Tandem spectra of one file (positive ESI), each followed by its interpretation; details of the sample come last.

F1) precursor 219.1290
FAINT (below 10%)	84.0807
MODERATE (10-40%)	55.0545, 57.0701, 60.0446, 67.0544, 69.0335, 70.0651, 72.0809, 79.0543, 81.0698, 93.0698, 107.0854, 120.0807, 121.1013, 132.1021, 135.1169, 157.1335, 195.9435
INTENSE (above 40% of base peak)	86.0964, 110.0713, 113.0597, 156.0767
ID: By mass alone: 157.1335 C8H17N2O+, 86.0964 C5H12N+, 84.0807 C5H10N+, 72.0809 C4H10N+, 70.0651 C4H8N+, 60.0446 C2H6NO+. Commonly read as 86.0964 (leucine or isoleucine immonium), 70.0651 (proline immonium), though other structures fit. Eluted at 1.9 min.

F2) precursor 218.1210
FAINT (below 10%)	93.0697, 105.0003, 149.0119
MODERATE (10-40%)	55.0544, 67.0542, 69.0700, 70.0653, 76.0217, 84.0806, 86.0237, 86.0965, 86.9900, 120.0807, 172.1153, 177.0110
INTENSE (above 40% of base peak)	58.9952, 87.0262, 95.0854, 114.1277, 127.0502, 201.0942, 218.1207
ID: Tentatively 2-hexyl-1,3-thiazolidine-4-carboxylic acid, CCCCCCC1NC(C(=O)O)CS1 (C10H19NO2S, [M+H]+). Estimated probability 0.56. Eluted at 2.6 min.
Possible structures for C10H19NO2S [M+H]+ (probability): 2-hexyl-1,3-thiazolidine-4-carboxylic acid, CCCCCCC1NC(C(=O)O)CS1, p=0.56; other, p=0.44

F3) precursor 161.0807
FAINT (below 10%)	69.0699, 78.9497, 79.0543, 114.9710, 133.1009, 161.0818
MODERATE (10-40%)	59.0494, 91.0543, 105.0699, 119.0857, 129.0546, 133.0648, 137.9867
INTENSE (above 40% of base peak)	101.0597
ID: Main product ions: 129.0546 C6H9O3+, 101.0597 C5H9O2+, 59.0494 C3H7O+. Likely formula C7H12O4 ([M+H]+, ion C7H13O4+). Estimated probability 0.79. Eluted at 2.5 min.
Possible structures for C7H12O4 [M+H]+ (probability): Dimethyl glutarate, COC(=O)CCCC(=O)OC, p=0.15; Propylene glycol diacetate, CC(=O)OCC(C)OC(C)=O, p=0.09; CC(=O)OC(C(C)=O)C(C)O (in silico), p=0.03; other, p=0.73

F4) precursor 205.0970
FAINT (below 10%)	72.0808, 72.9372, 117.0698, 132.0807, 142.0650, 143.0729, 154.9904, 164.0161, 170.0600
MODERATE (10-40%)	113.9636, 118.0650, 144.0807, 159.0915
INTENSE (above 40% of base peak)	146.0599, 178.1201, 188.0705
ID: Tentatively Tryptophan, NC(Cc1c[nH]c2ccccc12)C(=O)O (C11H12N2O2, [M+H]+). Estimated probability 0.55. Eluted at 2.6 min.
Possible structures for C11H12N2O2 [M+H]+ (probability): Tryptophan, NC(Cc1c[nH]c2ccccc12)C(=O)O, p=0.55; 2-(1H-indol-3-ylmethylamino)acetic acid, O=C(O)CNCc1c[nH]c2ccccc12, p=0.04; other, p=0.41

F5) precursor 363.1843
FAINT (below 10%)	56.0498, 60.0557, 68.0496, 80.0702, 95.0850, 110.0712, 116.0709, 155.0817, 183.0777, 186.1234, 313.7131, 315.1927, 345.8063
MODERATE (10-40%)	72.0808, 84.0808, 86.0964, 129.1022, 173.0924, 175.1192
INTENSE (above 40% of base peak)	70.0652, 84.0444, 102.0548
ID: Tentative formulas, best first: C18H27N4O2S+ (score 0.14, explains 84%). By mass alone: 129.1022 C6H13N2O+, 102.0548 C4H8NO2+, 86.0964 C5H12N+, 84.0808 C5H10N+, 84.0444 C4H6NO+, 72.0808 C4H10N+, 70.0652 C4H8N+, 56.0498 C3H6N+. Commonly read as 86.0964 (leucine or isoleucine immonium), 84.0808 (lysine or pipecolate immonium), 84.0444 (glutamate or glutamine fragment), though other structures fit. Eluted at 1.9 min.

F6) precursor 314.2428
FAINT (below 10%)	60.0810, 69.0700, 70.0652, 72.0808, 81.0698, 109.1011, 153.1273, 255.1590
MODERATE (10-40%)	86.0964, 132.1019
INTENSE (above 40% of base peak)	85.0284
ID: Tentative formulas, best first: C16H32N3O3+ (score 0.12, explains 95%). By mass alone: 153.1273 C10H17O+, 132.1019 C6H14NO2+, 86.0964 C5H12N+, 85.0284 C4H5O2+, 72.0808 C4H10N+, 70.0652 C4H8N+, 69.0700 C5H9+, 60.0810 C3H10N+. Commonly read as 86.0964 (leucine or isoleucine immonium), 85.0284 (the acylcarnitine marker), though other structures fit. Eluted at 2.6 min.

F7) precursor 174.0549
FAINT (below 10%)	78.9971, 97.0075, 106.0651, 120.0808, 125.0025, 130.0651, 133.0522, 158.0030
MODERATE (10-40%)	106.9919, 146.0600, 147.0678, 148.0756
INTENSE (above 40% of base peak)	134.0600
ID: Fragments: 146.0600 C9H8NO+, 130.0651 C9H8N+. Tentative composition C10H8NO2+. Estimated probability 0.90. Eluted at 2.1 min.

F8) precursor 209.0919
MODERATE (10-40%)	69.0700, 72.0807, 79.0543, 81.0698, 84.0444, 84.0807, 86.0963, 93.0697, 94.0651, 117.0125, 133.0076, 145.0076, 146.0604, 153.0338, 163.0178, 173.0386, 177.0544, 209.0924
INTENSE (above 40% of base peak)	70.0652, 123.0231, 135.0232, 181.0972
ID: Fragments: 181.0972 C9H13N2O2+, 84.0444 C4H6NO+, 70.0652 C4H8N+. Tentative composition C10H13N2O3+. Eluted at 2.0 min.

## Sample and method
Organism: Mus musculus
MS platform: Q Exactive
Sample metadata: time: 12 days post infection; material: large intestine tissue; method: reverse phase C8, positive ESI, Q Exactive Plus, ddMS2; health: Chagas disease; treatment: Trypanosoma cruzi infection; setting: 7.5 cm from anus
Data set: Mice GIMap Large-Intestine Positive
